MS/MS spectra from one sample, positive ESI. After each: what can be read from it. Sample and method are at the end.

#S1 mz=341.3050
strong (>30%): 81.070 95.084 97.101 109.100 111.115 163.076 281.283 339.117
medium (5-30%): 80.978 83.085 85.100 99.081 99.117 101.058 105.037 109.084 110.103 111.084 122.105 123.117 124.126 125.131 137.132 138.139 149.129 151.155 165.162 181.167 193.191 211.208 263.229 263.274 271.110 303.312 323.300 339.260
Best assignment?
The ion is C21H41O3+. Retention time: 449 s.
Assigned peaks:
- 81.070 C6H9+
- 83.085 C6H11+
- 95.084 C7H11+
- 97.101 C7H13+
- 99.117 C7H15+
- 109.100 C8H13+
- 123.117 C9H15+
- 137.132 C10H17+
- 263.274 C19H35+ loss of C2H6O3
- 281.283 C19H37O+ loss of C2H4O2

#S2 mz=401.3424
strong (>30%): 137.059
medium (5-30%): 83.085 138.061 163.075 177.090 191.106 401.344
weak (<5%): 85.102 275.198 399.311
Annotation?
Best ion formula, uncertain: C27H45O2+. A better scan would help confirm this. Retention time: 449 s.
Assigned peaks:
- 83.085 C6H11+
- 137.059 C8H9O2+
- 163.075 C10H11O2+
- 177.090 C11H13O2+
- 191.106 C12H15O2+
- 401.344 precursor

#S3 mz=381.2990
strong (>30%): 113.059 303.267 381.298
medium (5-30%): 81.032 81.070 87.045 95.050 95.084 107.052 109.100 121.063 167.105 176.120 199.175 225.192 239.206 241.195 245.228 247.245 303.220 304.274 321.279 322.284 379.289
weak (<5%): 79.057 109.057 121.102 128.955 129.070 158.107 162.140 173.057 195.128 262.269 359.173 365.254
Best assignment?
Best ion formula, uncertain: C23H41O4+. A better scan would help confirm this. Retention time: 450 s.
Assigned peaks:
- 81.070 C6H9+
- 87.045 C4H7O2+
- 109.100 C8H13+
- 113.059 C6H9O2+
- 121.102 C9H13+
- 129.070 C10H9+
- 176.120 C12H16O+•
- 303.267 C21H35O+ loss of C2H6O3
- 321.279 C21H37O2+ loss of C2H4O2
- 381.298 precursor
Ranked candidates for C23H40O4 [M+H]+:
- 11% Persin, CCCCCC=CCC=CCCCCCCCC(=O)CC(O)COC(C)=O
- 4% methyl 8-[4-(2-acetyloxyoctyl)cyclobut-2-en-1-yl]octanoate, CCCCCCC(CC1C=CC1CCCCCCCC(=O)OC)OC(C)=O
- 3% isopersin, CCCCCC=CCC=CCCCCCCCC(=O)CC(CO)OC(C)=O
- 82% none of these

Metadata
Sample origin: Homo sapiens
MS platform: maXis
Preparation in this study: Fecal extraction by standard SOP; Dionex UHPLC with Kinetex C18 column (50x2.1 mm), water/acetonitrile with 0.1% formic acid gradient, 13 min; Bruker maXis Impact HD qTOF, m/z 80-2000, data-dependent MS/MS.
Run details: material: feces
Title: Danone fermentation study
MassIVE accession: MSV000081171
